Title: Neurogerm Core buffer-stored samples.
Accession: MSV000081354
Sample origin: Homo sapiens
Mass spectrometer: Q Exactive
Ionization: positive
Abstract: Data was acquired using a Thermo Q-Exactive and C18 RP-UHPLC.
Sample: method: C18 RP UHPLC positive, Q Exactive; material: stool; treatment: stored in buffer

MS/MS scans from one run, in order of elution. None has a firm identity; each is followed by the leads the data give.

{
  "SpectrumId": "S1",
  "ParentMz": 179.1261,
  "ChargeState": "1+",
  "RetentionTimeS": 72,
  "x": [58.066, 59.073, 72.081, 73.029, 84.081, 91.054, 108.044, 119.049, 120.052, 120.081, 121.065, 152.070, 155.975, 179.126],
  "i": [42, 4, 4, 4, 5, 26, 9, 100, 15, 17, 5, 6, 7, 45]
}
The ion is C11H16NO+. The selected precursor is its M+1 isotope peak. (p = 0.98)

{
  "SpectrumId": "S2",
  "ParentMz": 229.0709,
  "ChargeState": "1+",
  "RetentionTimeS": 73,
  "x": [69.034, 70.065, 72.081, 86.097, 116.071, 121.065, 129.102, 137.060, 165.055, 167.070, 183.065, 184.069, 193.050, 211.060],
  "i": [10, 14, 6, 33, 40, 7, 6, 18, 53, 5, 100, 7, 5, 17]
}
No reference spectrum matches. No confident formula. Neutral losses: H2O to 211.060, CH2O2 to 183.065, CH2O2 + H2O to 165.055. Low-mass fragments fit 70.065 C4H8N+, 69.034 C4H5O+.

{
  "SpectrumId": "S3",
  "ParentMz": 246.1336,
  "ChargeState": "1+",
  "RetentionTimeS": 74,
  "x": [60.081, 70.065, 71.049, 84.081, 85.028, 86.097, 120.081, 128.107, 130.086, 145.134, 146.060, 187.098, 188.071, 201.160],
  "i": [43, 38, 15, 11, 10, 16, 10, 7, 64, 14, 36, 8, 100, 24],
  "label": ["C3H10N+ (loss of C8H10O5)", "C4H8N+ (loss of C7H12O5)", "C4H7O+ (loss of C7H13NO4)", "C5H10N+ (loss of C6H10O5)", "C4H5O2+ (loss of C7H15NO3)", "C5H12N+ (loss of C6H8O5)", "C8H10N+ (loss of C3H10O5)", "C7H14NO+ (loss of C4H6O4)", "C6H12NO2+ (loss of C5H8O3)", "", "C9H8NO+ (loss of C2H12O4)", "", "", ""]
}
Best ion formula, uncertain: C11H20NO5+. (p = 0.53)

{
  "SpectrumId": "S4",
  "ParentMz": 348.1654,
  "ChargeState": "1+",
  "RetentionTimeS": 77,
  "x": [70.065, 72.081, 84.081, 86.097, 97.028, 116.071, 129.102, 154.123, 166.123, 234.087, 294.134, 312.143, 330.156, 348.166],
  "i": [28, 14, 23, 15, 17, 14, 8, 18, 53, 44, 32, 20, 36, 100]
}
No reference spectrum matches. Ranked ion formulas (unconfirmed): C16H22N5O4+ (91% of fragment height). Neutral losses: H2O to 330.156, 2 H2O to 312.143, 3 H2O to 294.134. Low-mass fragments fit 166.123 C10H16NO+, 154.123 C9H16NO+, 129.102 C6H13N2O+, 116.071 C5H10NO2+, 97.028 C5H5O2+, 86.097 C5H12N+, 84.081 C5H10N+, 72.081 C4H10N+, 70.065 C4H8N+. Often a marker: 86.097 (leucine or isoleucine immonium), 84.081 (lysine or pipecolate immonium), 70.065 (proline immonium); isomers are possible.

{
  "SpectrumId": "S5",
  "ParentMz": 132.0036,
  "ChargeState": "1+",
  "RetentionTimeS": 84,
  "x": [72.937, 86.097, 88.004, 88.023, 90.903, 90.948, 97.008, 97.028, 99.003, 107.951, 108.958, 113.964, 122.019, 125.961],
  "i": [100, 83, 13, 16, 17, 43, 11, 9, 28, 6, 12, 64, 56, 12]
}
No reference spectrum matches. No confident formula.

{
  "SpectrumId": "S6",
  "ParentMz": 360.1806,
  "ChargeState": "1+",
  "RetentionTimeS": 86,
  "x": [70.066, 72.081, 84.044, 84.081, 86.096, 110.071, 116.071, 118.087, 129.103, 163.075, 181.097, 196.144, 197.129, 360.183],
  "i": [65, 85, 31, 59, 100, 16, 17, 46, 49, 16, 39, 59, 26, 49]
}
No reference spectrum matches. No confident formula. Low-mass fragments fit 129.103 C6H13N2O+, 118.087 C5H12NO2+, 116.071 C5H10NO2+, 110.071 C5H8N3+, 86.096 C5H12N+, 84.081 C5H10N+, 84.044 C4H6NO+, 72.081 C4H10N+, 70.066 C4H8N+. Often a marker: 110.071 (histidine immonium), 86.096 (leucine or isoleucine immonium), 84.081 (lysine or pipecolate immonium); isomers are possible.

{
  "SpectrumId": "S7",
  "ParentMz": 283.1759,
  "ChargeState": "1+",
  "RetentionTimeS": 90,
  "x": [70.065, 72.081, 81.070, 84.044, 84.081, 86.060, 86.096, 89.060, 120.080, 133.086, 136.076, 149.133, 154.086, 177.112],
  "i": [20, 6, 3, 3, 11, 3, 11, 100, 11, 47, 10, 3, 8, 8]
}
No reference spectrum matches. Ranked ion formulas (unconfirmed): C13H23N4O3+ (90% of fragment height). If right, neutral C13H22N4O3, [M+H]+. Assuming C13H23N4O3+: peaks explained: 154.086 C8H12NO2+, 136.076 C8H10NO+, 120.080 C8H10N+, 86.096 C5H12N+, 84.081 C5H10N+, 72.081 C4H10N+, 70.065 C4H8N+.

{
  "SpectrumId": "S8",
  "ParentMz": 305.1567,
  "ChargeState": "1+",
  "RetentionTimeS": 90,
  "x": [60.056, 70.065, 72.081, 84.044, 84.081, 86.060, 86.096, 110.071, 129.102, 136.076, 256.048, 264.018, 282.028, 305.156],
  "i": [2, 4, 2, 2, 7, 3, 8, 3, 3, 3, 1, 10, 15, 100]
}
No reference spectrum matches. No confident formula. Low-mass fragments fit 136.076 C8H10NO+, 129.102 C6H13N2O+, 110.071 C5H8N3+, 86.096 C5H12N+, 86.060 C4H8NO+, 84.081 C5H10N+, 84.044 C4H6NO+, 72.081 C4H10N+, 70.065 C4H8N+. Often a marker: 136.076 (tyrosine immonium), 110.071 (histidine immonium), 86.096 (leucine or isoleucine immonium); isomers are possible.
